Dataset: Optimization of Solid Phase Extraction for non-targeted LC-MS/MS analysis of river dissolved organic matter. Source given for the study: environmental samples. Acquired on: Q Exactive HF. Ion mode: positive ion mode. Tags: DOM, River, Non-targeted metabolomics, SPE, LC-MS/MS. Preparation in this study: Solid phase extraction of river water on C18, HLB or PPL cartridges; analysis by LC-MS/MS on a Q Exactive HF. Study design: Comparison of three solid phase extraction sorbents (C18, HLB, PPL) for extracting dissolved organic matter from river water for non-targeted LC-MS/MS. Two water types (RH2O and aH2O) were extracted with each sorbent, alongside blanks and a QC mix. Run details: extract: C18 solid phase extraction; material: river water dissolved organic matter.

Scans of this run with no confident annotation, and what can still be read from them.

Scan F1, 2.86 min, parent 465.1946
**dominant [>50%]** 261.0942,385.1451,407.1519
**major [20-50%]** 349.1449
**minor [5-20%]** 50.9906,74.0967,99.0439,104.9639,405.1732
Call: By mass alone: 99.0439 C5H7O2+, 74.0967 C4H12N+. No formula scored well. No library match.

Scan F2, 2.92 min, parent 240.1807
**dominant [>50%]** 59.0499 [C3H7O+],103.0757 [C5H11O2+ (piece *CCOCCOC)]
**minor [5-20%]** 55.9388,58.0898,70.0656,95.9566,138.0880,144.0799,145.0838,147.1009 [C7H15O3+ (piece *CCOCCOCCOC)],147.1568,166.0572,180.0803,218.7939,218.8191
Call: C10H22O5, seen as [M+NH4]+; assigned to Tetraglyme, COCCOCCOCCOCCOC. Class: Organooxygen compounds. This scan alone may not settle the call.
Ranked candidates for C10H22O5 [M+NH4]+: 0.92 Tetraglyme, COCCOCCOCCOCCOC; 0.08 not listed

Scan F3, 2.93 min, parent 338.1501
**dominant [>50%]** 338.1499 [C19H20N3O3+ (precursor)]
**major [20-50%]** 293.0919 [C17H13N2O3+]
**minor [5-20%]** 217.9585,265.0973 [C16H13N2O2+ (piece *Cc1c(-c2ccc(C(=O)O)cc2)nc2ccc(C)cn12)],266.1049 [C16H14N2O2+•]
**trace [<5%]** 74.0969 [C4H12N+],152.0715 [C8H10NO2+],172.1026,217.9330,303.3107,317.7836
Call: Likely Zolpidem carboxylic acid, Cc1ccc2nc(-c3ccc(C(=O)O)cc3)c(CC(=O)N(C)C)n2c1 (C19H19N3O3, [M+H]+). Class: Azoles.
Ranked candidates for C19H19N3O3 [M+H]+: 0.82 Zolpidem carboxylic acid, Cc1ccc2nc(-c3ccc(C(=O)O)cc3)c(CC(=O)N(C)C)n2c1; 0.09 Cc1ccc(-c2nc3ccc(C(=O)O)cn3c2CC(=O)N(C)C)cc1; 0.09 not listed

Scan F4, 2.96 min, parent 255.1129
**dominant [>50%]** 169.0761 [C11H9N2+],255.1129 [C15H15N2O2+ (precursor)]
**major [20-50%]** 87.0446 [C4H7O2+]
**trace [<5%]** 220.2314
Call: Ion C15H15N2O2+, likely [M+H]+ of C15H14N2O2; structure open.

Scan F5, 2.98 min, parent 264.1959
**dominant [>50%]** 91.0547 [C7H7+],264.1956 [C16H26NO2+ (precursor)]
**major [20-50%]** 58.0659 [C3H8N+],172.1328 [C9H18NO2+]
**minor [5-20%]** 135.0918,160.0435,171.0222,192.1385 [C12H18NO+],246.1134
**trace [<5%]** 162.0360
Call: Ion C16H26NO2+, likely [M]+ of C16H26NO2; structure open. Class: Benzene and substituted derivatives.
Ranked candidates for C16H26NO2 [M]+: 0.18 C[N+](C)(CCCCCCC(=O)O)Cc1ccccc1 (in silico); 0.82 not listed

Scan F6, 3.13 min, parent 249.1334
**dominant [>50%]** 59.0499 [C3H7O+]
**major [20-50%]** 75.0446 [C3H7O2+],117.0549 [C5H9O3+]
**minor [5-20%]** 55.0186 [C3H3O+],57.0341 [C3H5O+],97.0651 [C6H9O+],115.0754 [C6H11O2+],157.1011,161.0962,187.0759,189.0901,203.1054,218.8873
**trace [<5%]** 119.0858,125.0234,129.0700,131.0851,133.0643,159.0207,175.0746,213.0313,231.1015,231.1364
Call: Tentative composition C11H21O6+. This ion alone may not settle the call.

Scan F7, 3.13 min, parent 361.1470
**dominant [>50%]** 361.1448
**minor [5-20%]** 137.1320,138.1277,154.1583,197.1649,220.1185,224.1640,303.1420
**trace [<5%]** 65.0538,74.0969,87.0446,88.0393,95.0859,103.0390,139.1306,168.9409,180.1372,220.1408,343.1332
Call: By mass alone: 138.1277 C9H16N+, 103.0390 C4H7O3+, 95.0859 C7H11+, 88.0393 C3H6NO2+, 87.0446 C4H7O2+, 74.0969 C4H12N+. No formula scored well. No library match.

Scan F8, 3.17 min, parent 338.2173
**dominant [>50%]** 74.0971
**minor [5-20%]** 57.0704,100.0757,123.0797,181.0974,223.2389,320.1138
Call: By mass alone: 100.0757 C5H10NO+, 57.0704 C4H9+. No formula scored well. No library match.

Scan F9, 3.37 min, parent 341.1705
**dominant [>50%]** 180.0655 [C9H10NO3+]
**major [20-50%]** 198.0766 [C9H12NO4+]
**minor [5-20%]** 74.0967 [C4H12N+],77.0048,83.0857 [C6H11+],95.0492 [C6H7O+],109.0649 [C7H9O+],119.0850 [C9H11+],138.0542 [C7H8NO2+],145.1006 [C11H13+],147.0801 [C10H11O+],152.0711 [C8H10NO2+],161.0958 [C11H13O+],189.0914 [C12H13O2+],217.0850,241.1216
**trace [<5%]** 55.0183,81.0700 [C6H9+],99.0444 [C5H7O2+],199.1103,303.3273
Call: Composition C16H25N2O6+; not identified further. This scan alone may not settle the call.

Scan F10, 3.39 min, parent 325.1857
**dominant [>50%]** 103.0393 [C4H7O3+]
**major [20-50%]** 219.1288
**minor [5-20%]** 59.0499 [C3H7O+],68.0936,71.0497 [C4H7O+],74.0971,81.0222,87.0446 [C4H7O2+],89.0601 [C4H9O2+],95.0494 [C6H7O+],99.0447 [C5H7O2+],109.0654 [C7H9O+],121.0650 [C8H9O+],147.0810 [C10H11O+],149.0603 [C9H9O2+],151.9722,161.0959 [C11H13O+],173.0958 [C12H13O+],173.1326 [C13H17+],189.0899,201.0908,201.1291,233.1164,247.0957
**trace [<5%]** 93.0709 [C7H9+]
Call: Tentative composition C14H29O8+.

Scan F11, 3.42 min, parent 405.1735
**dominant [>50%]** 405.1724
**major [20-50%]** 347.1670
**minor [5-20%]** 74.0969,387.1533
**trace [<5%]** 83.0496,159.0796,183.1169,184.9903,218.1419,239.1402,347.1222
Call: By mass alone: 83.0496 C5H7O+, 74.0969 C4H12N+. No formula scored well. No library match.

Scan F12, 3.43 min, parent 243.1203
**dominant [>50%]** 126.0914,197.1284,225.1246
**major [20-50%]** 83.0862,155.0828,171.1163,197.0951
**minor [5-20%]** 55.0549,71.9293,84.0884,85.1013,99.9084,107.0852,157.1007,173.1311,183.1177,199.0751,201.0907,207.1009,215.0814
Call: By mass alone: 126.0914 C7H12NO+, 107.0852 C8H11+, 85.1013 C6H13+. No formula scored well. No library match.

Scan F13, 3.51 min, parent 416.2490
**dominant [>50%]** 273.1233
**major [20-50%]** 73.0290 [C3H5O2+],74.0971,89.0602 [C4H9O2+]
**minor [5-20%]** 83.0858 [C6H11+],99.0443 [C5H7O2+],126.0914,133.0859 [C6H13O3+],218.1113,218.1371,255.1139
**trace [<5%]** 90.1065,177.1120 [C8H17O4+],194.1160,256.0954,274.1070,371.9290
Call: Composition C17H38NO10+; not identified further. This scan alone may not settle the call.

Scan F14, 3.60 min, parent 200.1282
**dominant [>50%]** 182.1178 [C10H16NO2+]
**major [20-50%]** 154.1227 [C9H16NO+]
**minor [5-20%]** 55.9350,62.9621,65.0583,74.0970 [C4H12N+],75.1003,108.0996,112.0391 [C5H6NO2+],128.9506,135.9450,146.9613,194.9421,200.1282 [C10H18NO3+ (precursor)]
Call: Tentative composition C10H18NO3+. This spectrum alone may not be enough to confirm it.

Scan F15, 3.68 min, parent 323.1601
**dominant [>50%]** 164.0705 [C9H10NO2+]
**major [20-50%]** 124.0758 [C7H10NO+],182.0812 [C9H12NO3+]
**minor [5-20%]** 74.0970 [C4H12N+],136.0757 [C8H10NO+]
Call: Tentative composition C16H23N2O5+.
